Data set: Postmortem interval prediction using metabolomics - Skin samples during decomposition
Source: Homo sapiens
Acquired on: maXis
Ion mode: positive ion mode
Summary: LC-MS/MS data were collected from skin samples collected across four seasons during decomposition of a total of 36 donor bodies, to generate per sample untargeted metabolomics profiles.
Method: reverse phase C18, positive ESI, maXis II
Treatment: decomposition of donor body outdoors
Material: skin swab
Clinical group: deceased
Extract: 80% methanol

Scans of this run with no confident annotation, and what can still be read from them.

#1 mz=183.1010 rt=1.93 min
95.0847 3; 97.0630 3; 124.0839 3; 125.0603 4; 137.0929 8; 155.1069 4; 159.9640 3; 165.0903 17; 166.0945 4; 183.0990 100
Mass differences fit H2O to 165.0903, CO to 155.1069.

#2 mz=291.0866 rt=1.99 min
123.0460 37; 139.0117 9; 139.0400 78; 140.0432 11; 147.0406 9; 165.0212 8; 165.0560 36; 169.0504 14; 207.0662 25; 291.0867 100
Likely formula C15H14O6 ([M+H]+, ion C15H15O6+). Estimated probability 0.74.
Candidates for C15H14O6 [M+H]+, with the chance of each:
- epicatechin, Oc1cc(O)c2c(c1)OC(c1ccc(O)c(O)c1)C(O)C2: 0.24
- 2-(2,3-dihydroxyphenyl)-3,4-dihydro-2H-chromene-3,5,7-triol, Oc1cc(O)c2c(c1)OC(c1cccc(O)c1O)C(O)C2: 0.10
- Oc1cc(C2Oc3cccc(O)c3CC2O)cc(O)c1O: 0.05
- none of these: 0.61
Fragment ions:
- 139.0400 = C7H7O3+
- 165.0560 = C9H9O3+
- 169.0504 = C8H9O4+
- 207.0662 = C11H11O4+
- 291.0867 = C15H15O6+ (precursor)

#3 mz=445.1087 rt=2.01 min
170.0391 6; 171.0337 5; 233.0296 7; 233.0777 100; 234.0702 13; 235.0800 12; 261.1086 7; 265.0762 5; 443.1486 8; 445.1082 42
[M+Na]+ of C20H22O10; a weak lead is Oc1ccc(C2Oc3cc(OC4OCC(O)C(O)C4O)cc(O)c3CC2O)cc1O or something close to it. Another ion of the same compound would help confirm this. Estimated probability 0.54.
Fragment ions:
- 233.0296 = C8H9O8+
- 233.0777 = C11H14NaO4+
- 261.1086 = C13H18NaO4+
- 445.1082 = C20H22NaO10+ (precursor)

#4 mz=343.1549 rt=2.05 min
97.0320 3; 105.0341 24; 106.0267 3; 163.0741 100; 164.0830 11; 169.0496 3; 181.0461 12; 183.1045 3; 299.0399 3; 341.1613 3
[M+H]+ of C20H22O5; best candidate, uncertain: Di(propylene glycol) dibenzoate, CC(COCC(C)OC(=O)c1ccccc1)OC(=O)c1ccccc1. Class: Benzene and substituted derivatives. Estimated probability 0.58.
Candidates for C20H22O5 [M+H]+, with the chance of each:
- Di(propylene glycol) dibenzoate, CC(COCC(C)OC(=O)c1ccccc1)OC(=O)c1ccccc1: 0.58
- 2-(2-benzoyloxypropoxy)propyl benzoate, CC(COC(=O)c1ccccc1)OCC(C)OC(=O)c1ccccc1: 0.11
- 3-(3-benzoyloxypropoxy)propyl benzoate, O=C(OCCCOCCCOC(=O)c1ccccc1)c1ccccc1: 0.10
- 2-(1-benzoyloxypropan-2-yloxy)propyl benzoate, CC(COC(=O)c1ccccc1)OC(C)COC(=O)c1ccccc1: 0.09
- none of these: 0.12
Fragment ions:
- 105.0341 = C7H5O+
- 163.0741 = C10H11O2+

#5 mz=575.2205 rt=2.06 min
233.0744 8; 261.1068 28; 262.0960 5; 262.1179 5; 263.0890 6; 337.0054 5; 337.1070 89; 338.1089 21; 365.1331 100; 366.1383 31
Likely formula C31H36O9 ([M+Na]+, ion C31H36NaO9+). Estimated probability 0.77.
Fragment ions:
- 365.1331 = C20H22NaO5+

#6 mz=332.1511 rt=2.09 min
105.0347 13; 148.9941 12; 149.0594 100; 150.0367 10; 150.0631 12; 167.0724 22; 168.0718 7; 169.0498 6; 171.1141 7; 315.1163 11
Ion formula C18H22NO5+; adduct and structure open. A better scan would help confirm this. Estimated probability 0.92.
Fragment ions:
- 105.0347 = C7H5O+
- 149.0594 = C9H9O2+
- 169.0498 = C8H9O4+

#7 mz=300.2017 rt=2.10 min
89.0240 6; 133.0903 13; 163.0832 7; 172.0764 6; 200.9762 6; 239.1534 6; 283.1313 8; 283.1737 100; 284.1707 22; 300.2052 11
Ion formula C12H30NO7+; adduct and structure open. A better scan would help confirm this. Estimated probability 0.97.
Fragment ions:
- 89.0240 = C3H5O3+
- 283.1737 = C12H27O7+
- 284.1707 = C11H26NO7+
- 300.2052 = C12H30NO7+ (precursor)

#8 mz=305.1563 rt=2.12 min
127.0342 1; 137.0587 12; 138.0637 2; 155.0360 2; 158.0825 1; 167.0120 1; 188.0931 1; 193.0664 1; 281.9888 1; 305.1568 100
Best ion formula, uncertain: C12H26NaO7+. Another ion of the same compound would help confirm this.

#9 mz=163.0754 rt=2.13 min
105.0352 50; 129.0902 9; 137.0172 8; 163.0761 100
Likely formula C10H10O2 ([M+H]+, ion C10H11O2+). A better scan would help confirm this. Estimated probability 0.79.
Candidates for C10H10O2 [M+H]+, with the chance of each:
- Allyl benzoate, C=CCOC(=O)c1ccccc1: 0.28
- Benzoylacetone, CC(=O)CC(=O)c1ccccc1: 0.08
- 1-(7-methoxycyclohepta-1,3,4,6-tetraen-1-yl)ethanone, COC1=CC=C=CC=C1C(C)=O: 0.05
- none of these: 0.59
Fragment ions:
- 105.0352 = C7H5O+
- 163.0761 = C10H11O2+ (precursor)

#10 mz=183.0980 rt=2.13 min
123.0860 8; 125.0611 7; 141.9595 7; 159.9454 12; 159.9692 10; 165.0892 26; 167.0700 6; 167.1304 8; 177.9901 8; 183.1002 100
Best ion formula, uncertain: C6H11N6O+. This spectrum alone may not be enough to confirm it.

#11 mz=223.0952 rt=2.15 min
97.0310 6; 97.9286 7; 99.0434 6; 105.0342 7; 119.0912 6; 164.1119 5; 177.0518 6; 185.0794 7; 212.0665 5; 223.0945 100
Best ion formula, uncertain: C12H15O4+. A better scan would help confirm this.

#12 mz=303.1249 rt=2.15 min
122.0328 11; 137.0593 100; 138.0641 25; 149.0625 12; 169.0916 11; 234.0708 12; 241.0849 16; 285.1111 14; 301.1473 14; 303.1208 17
Likely formula C17H18O5 ([M+H]+, ion C17H19O5+). A better scan would help confirm this. Estimated probability 0.77.
Fragment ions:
- 137.0593 = C8H9O2+
- 241.0849 = C15H13O3+
- 285.1111 = C17H17O4+
- 303.1208 = C17H19O5+ (precursor)

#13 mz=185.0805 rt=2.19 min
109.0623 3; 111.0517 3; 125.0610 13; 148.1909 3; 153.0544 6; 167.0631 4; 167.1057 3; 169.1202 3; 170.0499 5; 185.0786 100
Mass differences fit CH4O to 153.0544, C2H4O2 to 125.0610.

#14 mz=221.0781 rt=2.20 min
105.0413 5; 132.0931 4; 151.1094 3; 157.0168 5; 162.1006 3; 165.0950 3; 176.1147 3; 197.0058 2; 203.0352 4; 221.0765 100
Best ion formula, uncertain: C10H14NaO4+. Another ion of the same compound would help confirm this.

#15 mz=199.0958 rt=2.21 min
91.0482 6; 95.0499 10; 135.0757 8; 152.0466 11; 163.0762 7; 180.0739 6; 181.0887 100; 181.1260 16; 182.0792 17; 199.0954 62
Likely formula C10H14O4 ([M+H]+, ion C10H15O4+).

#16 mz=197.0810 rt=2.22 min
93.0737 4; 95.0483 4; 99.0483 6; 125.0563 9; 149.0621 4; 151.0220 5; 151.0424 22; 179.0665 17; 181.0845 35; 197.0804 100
Best ion formula, uncertain: C10H13O4+.

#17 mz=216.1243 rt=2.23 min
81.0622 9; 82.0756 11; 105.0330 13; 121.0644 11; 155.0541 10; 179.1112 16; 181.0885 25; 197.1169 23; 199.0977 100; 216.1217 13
Best ion formula, uncertain: C10H18NO4+. A better scan would help confirm this. Estimated probability 0.83.
Fragment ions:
- 105.0330 = C7H5O+
- 121.0644 = C8H9O+
- 199.0977 = C10H15O4+
- 216.1217 = C10H18NO4+ (precursor)

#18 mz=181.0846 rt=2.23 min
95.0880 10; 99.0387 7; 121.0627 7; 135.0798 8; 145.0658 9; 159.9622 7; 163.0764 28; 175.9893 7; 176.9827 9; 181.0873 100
Ion formula C10H13O3+; adduct and structure open.

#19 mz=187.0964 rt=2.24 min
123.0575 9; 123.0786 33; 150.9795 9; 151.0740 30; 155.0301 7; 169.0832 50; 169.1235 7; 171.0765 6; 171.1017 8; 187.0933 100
Not annotated.

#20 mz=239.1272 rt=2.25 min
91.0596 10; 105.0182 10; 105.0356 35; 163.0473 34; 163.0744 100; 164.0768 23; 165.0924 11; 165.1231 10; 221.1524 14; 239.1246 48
Ion formula C13H19O4+; adduct and structure open. A better scan would help confirm this.

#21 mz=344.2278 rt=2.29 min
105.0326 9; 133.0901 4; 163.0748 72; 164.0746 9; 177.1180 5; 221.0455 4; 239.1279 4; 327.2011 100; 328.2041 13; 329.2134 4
Likely heptaethylene glycol, OCCOCCOCCOCCOCCOCCOCCO (C14H30O8, [M+NH4]+). A better scan would help confirm this. Estimated probability 0.90.
Candidates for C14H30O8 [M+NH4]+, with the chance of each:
- heptaethylene glycol, OCCOCCOCCOCCOCCOCCOCCO: 0.90
- none of these: 0.10
Fragment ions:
- 105.0326 = C7H5O+
- 163.0748 = C10H11O2+
- 327.2011 = C14H31O8+

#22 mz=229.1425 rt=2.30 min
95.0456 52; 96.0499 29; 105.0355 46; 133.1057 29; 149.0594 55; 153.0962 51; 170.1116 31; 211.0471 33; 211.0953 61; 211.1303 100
Best ion formula, uncertain: C12H21O4+. Some main peaks are unassigned, so the spectrum may be mixed.

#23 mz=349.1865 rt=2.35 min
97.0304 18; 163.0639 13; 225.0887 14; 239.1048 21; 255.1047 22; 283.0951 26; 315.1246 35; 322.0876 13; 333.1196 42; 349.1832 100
Best ion formula, uncertain: C14H30NaO8+. Another ion of the same compound would help confirm this. Some main peaks are unassigned, so the spectrum may be mixed.

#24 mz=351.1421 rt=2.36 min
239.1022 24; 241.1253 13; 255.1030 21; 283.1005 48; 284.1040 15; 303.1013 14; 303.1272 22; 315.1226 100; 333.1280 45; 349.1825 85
Best ion formula, uncertain: C18H23O7+.

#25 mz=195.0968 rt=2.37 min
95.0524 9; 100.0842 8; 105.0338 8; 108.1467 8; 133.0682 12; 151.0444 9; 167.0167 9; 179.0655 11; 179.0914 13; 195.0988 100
Best ion formula, uncertain: C9H16NaO3+. A better scan would help confirm this.

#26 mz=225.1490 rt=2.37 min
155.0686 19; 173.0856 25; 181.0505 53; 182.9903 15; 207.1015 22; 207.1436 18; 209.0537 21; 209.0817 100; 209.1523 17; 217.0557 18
Best ion formula, uncertain: C13H21O3+. A better scan would help confirm this. Some main peaks are unassigned, so the spectrum may be mixed.

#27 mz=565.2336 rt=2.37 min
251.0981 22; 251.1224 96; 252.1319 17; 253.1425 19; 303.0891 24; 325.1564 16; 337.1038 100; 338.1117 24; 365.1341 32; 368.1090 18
Candidate ion formulas, none certain: C22H37N4O13+ 0.08.

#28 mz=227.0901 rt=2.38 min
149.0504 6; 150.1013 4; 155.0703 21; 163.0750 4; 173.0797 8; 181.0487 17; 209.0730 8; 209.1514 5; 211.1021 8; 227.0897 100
Ion formula C11H15O5+; adduct and structure open. A better scan would help confirm this.

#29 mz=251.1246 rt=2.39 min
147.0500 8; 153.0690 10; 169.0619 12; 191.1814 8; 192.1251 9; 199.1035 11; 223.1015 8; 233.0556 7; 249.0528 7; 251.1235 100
Best ion formula, uncertain: C12H20NaO4+. Another ion of the same compound would help confirm this.

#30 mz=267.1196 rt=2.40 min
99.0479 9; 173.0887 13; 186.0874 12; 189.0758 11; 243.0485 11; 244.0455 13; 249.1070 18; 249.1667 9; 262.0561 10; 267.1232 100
Best ion formula, uncertain: C14H19O5+. A better scan would help confirm this.

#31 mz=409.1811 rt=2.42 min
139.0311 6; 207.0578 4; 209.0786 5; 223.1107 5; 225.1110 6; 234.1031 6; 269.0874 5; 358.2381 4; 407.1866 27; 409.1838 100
Best ion formula, uncertain: C19H30NaO8+. Another ion of the same compound would help confirm this.

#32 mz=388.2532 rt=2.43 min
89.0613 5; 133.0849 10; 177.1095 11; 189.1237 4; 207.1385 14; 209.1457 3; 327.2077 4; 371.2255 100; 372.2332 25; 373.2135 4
Best ion formula, uncertain: C16H38NO9+. Another ion of the same compound would help confirm this. Estimated probability 0.76.
Fragment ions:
- 89.0613 = C4H9O2+
- 133.0849 = C6H13O3+
- 207.1385 = C13H19O2+
- 371.2255 = C16H35O9+

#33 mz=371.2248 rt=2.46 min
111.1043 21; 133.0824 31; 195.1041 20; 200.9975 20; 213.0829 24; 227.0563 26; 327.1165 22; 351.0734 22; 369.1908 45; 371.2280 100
Best ion formula, uncertain: C16H35O9+. A better scan would help confirm this. Some main peaks are unassigned, so the spectrum may be mixed.

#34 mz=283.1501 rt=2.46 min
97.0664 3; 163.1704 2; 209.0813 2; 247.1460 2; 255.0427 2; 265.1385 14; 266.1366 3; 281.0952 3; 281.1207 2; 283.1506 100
Mass differences fit H2O to 265.1385. Fragments with one fitting formula: 97.0664 C6H9O+. Candidate ion formulas, none certain: C10H23N2O7+ 0.16.
